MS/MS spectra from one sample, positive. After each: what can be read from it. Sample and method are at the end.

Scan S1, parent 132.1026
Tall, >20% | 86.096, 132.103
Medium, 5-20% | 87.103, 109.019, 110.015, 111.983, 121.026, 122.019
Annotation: Likely formula C6H13NO2 ([M+H]+, ion C6H14NO2+). Class: Carboxylic acids and derivatives. This scan alone may not settle the call. (p = 0.86). Elutes at 9.8 min.
Chance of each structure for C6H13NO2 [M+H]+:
0.08 2-(propylamino)propanoic acid, CCCNC(C)C(=O)O
0.07 Leucine, CC(C)CC(N)C(=O)O
0.85 other
Peak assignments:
132.103 C6H14NO2+ (precursor)
86.096 C5H12N+

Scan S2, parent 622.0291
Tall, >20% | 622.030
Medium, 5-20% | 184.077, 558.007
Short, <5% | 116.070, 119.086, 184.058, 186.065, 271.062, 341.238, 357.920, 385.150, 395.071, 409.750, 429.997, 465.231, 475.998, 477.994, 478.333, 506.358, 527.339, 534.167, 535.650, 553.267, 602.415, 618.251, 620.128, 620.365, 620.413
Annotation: Fragments with one fitting formula: 119.086 C9H11+. Elutes at 9.9 min.

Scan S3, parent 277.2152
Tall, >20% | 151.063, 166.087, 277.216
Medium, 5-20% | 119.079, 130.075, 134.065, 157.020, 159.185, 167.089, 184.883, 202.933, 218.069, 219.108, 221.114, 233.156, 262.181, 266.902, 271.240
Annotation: Ion formula probably C16H30NaO2+. This ion alone may not settle the call. Some main peaks are unassigned, so the spectrum may be mixed. Elutes at 10.0 min.

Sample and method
Sample origin: Mus musculus
Acquired on: maXis
Study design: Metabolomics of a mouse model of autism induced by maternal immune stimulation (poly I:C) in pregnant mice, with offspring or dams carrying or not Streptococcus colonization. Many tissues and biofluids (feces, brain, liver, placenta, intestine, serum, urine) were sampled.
Material: placenta
Treatment: poly I:C, no Streptococcus
Dataset: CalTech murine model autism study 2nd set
